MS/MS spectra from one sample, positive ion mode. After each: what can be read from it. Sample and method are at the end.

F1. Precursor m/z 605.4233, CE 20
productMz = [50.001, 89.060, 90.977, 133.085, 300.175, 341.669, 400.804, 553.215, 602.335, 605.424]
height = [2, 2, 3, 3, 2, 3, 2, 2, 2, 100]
The ion is C30H62NaO10+. This ion alone may not settle the call.

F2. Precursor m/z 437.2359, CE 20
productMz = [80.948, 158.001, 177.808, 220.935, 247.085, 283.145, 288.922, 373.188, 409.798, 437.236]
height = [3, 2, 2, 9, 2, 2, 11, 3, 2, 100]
Best ion formula, uncertain: C18H38NaO10+. This ion alone may not settle the call.

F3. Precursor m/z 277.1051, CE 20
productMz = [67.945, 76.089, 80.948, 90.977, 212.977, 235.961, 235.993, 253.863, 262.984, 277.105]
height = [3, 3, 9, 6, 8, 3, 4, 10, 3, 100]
The ion is C10H22KO6+. This ion alone may not settle the call.

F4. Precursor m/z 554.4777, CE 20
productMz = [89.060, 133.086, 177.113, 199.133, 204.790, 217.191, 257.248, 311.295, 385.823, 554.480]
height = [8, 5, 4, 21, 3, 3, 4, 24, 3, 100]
By mass alone: 133.086 C6H13O3+, 89.060 C4H9O2+. Possible markers: 133.086 (polyethylene glycol unit), 89.060 (polyethylene glycol unit). No formula scored well. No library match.

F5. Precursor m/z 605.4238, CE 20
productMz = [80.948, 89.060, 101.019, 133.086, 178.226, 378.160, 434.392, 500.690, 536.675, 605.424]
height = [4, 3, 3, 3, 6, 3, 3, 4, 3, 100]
The ion is C30H62NaO10+. This ion alone may not settle the call.

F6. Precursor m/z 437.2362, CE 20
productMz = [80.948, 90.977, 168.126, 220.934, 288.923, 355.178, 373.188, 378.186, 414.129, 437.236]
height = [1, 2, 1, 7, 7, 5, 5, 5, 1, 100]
Best ion formula, uncertain: C18H38NaO10+. This ion alone may not settle the call.

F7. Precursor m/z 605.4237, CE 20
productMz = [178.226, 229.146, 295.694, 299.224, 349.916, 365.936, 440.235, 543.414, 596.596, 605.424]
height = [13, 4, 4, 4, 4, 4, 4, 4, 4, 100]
The ion is C30H62NaO10+. This ion alone may not settle the call.

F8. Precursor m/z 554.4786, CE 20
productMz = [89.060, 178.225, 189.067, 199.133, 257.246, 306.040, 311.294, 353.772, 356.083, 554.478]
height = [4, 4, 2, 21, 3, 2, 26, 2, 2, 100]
By mass alone: 89.060 C4H9O2+. Tentative formulas, best first: C33H64NO5+ 0.55. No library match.

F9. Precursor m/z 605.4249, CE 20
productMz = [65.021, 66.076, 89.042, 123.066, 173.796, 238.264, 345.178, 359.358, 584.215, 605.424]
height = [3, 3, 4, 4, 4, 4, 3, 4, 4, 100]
The ion is C30H62NaO10+. This ion alone may not settle the call.

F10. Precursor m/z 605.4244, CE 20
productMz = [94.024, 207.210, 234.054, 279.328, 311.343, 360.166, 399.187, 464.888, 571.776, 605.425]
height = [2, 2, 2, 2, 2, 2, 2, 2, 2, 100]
The ion is C30H62NaO10+. This ion alone may not settle the call.

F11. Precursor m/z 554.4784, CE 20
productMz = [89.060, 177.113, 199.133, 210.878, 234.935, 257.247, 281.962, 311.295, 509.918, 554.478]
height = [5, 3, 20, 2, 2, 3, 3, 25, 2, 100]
Best ion formula, uncertain: C33H64NO5+.

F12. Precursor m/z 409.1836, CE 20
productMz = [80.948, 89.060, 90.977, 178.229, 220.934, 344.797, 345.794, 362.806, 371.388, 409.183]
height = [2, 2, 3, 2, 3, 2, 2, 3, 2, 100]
The ion is C16H34KO9+. This ion alone may not settle the call.

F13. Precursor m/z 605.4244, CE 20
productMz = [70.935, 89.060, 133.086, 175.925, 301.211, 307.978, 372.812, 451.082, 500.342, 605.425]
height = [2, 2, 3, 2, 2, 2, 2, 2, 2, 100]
[M+Na]+ of C30H62O10; probably Polidocanol, CCCCCCCCCCCCOCCOCCOCCOCCOCCOCCOCCOCCOCCO or a near isomer.

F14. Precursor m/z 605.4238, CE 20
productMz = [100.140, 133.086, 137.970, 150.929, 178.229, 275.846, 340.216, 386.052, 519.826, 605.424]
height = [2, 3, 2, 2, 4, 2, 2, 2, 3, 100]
Best ion formula, uncertain: C30H62NaO10+.

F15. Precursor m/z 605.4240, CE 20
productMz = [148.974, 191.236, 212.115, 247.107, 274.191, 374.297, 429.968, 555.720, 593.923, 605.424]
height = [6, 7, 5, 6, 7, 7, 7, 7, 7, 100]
The ion is C30H62NaO10+. This ion alone may not settle the call.

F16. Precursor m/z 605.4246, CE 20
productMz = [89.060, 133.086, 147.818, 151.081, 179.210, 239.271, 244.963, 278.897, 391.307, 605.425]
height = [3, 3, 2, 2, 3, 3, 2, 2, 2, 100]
[M+Na]+ of C30H62O10; probably Polidocanol, CCCCCCCCCCCCOCCOCCOCCOCCOCCOCCOCCOCCOCCO or a near isomer.

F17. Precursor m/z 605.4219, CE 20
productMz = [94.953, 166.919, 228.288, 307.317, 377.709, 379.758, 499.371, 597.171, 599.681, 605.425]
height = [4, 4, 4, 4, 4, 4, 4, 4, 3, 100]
Best ion formula, uncertain: C30H62NaO10+. This ion alone may not settle the call.

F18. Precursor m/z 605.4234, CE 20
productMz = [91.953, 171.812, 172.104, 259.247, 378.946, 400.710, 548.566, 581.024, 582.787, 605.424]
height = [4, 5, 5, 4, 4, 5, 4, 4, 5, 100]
The ion is C30H62NaO10+. This ion alone may not settle the call.

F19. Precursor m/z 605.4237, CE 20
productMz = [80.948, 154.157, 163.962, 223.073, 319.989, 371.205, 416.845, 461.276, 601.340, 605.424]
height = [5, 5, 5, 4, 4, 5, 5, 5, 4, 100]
The ion is C30H62NaO10+. This ion alone may not settle the call.

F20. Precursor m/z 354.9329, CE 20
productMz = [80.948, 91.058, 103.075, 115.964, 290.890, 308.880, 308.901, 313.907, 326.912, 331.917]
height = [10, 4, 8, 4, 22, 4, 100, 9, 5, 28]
Reads as inorganic or metal-containing ion.

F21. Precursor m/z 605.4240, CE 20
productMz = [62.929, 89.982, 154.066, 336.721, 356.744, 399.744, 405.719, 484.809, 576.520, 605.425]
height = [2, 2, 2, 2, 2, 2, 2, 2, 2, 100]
The ion is C30H62NaO10+. This ion alone may not settle the call.

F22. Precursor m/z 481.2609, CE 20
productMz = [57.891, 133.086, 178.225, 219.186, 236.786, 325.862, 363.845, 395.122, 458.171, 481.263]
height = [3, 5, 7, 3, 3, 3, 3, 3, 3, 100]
The ion is C20H42NaO11+. This ion alone may not settle the call.

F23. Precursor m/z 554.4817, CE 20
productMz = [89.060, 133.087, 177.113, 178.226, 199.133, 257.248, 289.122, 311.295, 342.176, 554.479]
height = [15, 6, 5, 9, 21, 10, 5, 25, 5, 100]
By mass alone: 133.087 C6H13O3+, 89.060 C4H9O2+. Possible markers: 133.087 (polyethylene glycol unit), 89.060 (polyethylene glycol unit). No formula scored well. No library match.

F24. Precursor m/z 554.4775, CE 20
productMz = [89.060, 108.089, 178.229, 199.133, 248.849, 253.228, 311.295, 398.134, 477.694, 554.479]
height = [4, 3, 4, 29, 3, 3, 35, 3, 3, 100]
By mass alone: 89.060 C4H9O2+. Tentative formulas, best first: C33H64NO5+ 0.58. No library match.

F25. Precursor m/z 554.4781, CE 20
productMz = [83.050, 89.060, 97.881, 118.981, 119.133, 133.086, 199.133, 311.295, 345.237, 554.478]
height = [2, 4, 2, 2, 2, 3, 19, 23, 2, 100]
By mass alone: 133.086 C6H13O3+, 89.060 C4H9O2+. Possible markers: 89.060 (polyethylene glycol unit). No formula scored well. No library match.

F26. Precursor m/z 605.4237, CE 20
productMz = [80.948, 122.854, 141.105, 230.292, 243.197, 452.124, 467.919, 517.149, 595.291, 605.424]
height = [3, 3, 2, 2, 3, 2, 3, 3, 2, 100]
The ion is C30H62NaO10+. This ion alone may not settle the call.

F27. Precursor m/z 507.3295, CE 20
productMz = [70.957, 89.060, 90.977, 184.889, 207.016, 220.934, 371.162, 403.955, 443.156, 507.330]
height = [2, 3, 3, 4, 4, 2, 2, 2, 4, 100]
Best ion formula, uncertain: C27H48NaO7+. This ion alone may not settle the call.

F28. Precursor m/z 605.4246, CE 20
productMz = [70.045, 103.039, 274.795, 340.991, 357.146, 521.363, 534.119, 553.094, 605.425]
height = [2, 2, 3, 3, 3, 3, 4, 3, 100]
The ion is C30H62NaO10+. This ion alone may not settle the call.

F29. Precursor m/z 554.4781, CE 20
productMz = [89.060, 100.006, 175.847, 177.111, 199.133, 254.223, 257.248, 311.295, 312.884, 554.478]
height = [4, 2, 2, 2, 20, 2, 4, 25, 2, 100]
By mass alone: 89.060 C4H9O2+. Possible markers: 89.060 (polyethylene glycol unit). Tentative formulas, best first: C33H64NO5+ 0.82. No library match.

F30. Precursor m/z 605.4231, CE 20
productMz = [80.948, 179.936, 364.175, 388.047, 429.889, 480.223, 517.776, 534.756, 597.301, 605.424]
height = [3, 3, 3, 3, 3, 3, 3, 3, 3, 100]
The ion is C30H62NaO10+. This ion alone may not settle the call.

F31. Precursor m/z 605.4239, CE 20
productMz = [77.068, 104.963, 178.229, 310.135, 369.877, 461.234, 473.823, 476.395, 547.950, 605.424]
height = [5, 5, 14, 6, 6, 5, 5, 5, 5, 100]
The ion is C30H62NaO10+. This ion alone may not settle the call.

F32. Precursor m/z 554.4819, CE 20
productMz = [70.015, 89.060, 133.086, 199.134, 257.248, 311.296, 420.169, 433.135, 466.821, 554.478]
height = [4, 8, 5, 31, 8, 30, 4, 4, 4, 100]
By mass alone: 133.086 C6H13O3+, 89.060 C4H9O2+. Possible markers: 89.060 (polyethylene glycol unit). No formula scored well. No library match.

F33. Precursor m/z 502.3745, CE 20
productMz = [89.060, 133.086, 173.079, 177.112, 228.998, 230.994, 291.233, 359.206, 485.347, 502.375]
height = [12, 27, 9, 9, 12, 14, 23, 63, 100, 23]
Neutral losses: NH3 to 485.347. C27H52NO7+; most likely C27H48O7 as [M+NH4]+. No structure assigned.
Possible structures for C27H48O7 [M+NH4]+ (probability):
  13% CCCCCCC(C)(C)c1ccc(OCCOCCOCCOCCOCCOCCO)cc1
  12% CCCCCCCCCc1ccc(OCCOCCOCCOCCOCCOCCO)cc1
  75% not listed

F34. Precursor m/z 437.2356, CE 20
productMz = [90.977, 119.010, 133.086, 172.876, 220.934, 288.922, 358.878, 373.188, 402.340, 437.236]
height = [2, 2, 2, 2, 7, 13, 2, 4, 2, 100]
Best ion formula, uncertain: C18H38NaO10+. This ion alone may not settle the call.

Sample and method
Organism listed for the study: Homo sapiens
Dataset: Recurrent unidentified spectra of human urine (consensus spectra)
